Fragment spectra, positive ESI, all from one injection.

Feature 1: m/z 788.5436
strong (>30%): 184.0732 [C5H15NO4P+] 690.4162
medium (5-30%): 713.0262
Tentative composition C42H79NO10P+. tR 11.4 min.

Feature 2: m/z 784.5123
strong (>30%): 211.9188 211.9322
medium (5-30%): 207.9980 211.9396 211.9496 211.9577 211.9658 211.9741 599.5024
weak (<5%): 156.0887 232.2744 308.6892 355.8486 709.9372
Tentative composition C42H75NO10P+. Some main peaks are unassigned, so the spectrum may be mixed. tR 11.4 min.

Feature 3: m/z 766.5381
strong (>30%): 597.4878 [C39H65O4+]
medium (5-30%): 170.0578 [C4H13NO4P+] 184.0732 [C5H15NO4P+] 713.0660
weak (<5%): 64.9515 64.9547 85.0878 223.8977 273.1160 314.1476 485.7434 536.4747
Tentatively CCC=CCC=CCC=CCCCCCCCC(=O)OC(COC(=O)CCCCCCCC=CCC=CCCCCC)COP(=O)(O)OCCN(C)C or a related isomer (C43H76NO8P, [M+H]+). Class: Glycerophospholipids. tR 11.4 min.

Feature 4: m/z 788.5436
strong (>30%): 184.0733 [C5H15NO4P+]
medium (5-30%): 690.4149
weak (<5%): 712.8771 712.9487 726.5034 752.5175
Tentative composition C42H79NO10P+. Class: Glycerophospholipids. A better scan would help confirm this. tR 11.4 min.

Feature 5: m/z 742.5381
strong (>30%): 184.0733 [C5H15NO4P+]
medium (5-30%): 86.0969 [C5H12N+] 146.9817 185.0768 569.4539 [C30H66O7P+] 570.4573 693.4464 694.4496 730.5381 731.5412
weak (<5%): 571.4609 695.4529 732.5444
Tentative composition C41H77NO8P+. tR 11.5 min.

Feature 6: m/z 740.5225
strong (>30%): 192.0033
medium (5-30%): 170.0581 [C4H13NO4P+] 467.3721 549.4880 [C35H65O4+] 571.4720 [C37H63O4+] 712.7907
weak (<5%): 146.9817 551.4960 728.5106
Tentative composition C41H75NO8P+. tR 11.5 min.

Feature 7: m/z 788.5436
strong (>30%): 184.0732 [C5H15NO4P+]
medium (5-30%): 713.1621 726.5026 730.5368 [C40H77NO8P+]
weak (<5%): 60.0783 196.9453 246.2914 304.1301 304.2567 305.1289 347.8623 406.9330 521.4592 593.6855
Ion C42H79NO10P+, likely [M+H]+ of C42H78NO10P; structure open. tR 11.5 min.

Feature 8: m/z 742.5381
strong (>30%): 184.0733 [C5H15NO4P+]
medium (5-30%): 146.9817 185.0768 569.4542 [C30H66O7P+] 570.4573 693.4465 694.4495 730.5386 731.5406
weak (<5%): 86.0969 [C5H12N+] 571.4598 695.4519 732.5440
Tentative composition C41H77NO8P+. tR 11.5 min.

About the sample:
Sample origin: Saccharomyces cerevisiae
Mass spectrometer: Q Exactive
Study design: Targeted lipidomics validation of LipidCreator transition lists in a yeast lipid matrix. Target lipids were spiked into Saccharomyces cerevisiae extract alongside decoy lipids to assess true and false identifications. No experimental group comparison is designed.
Run details: material: yeast lipid extract spiked with target lipid standards; method: LC-MS PRM, Q Exactive HF, C18 reverse phase
Study: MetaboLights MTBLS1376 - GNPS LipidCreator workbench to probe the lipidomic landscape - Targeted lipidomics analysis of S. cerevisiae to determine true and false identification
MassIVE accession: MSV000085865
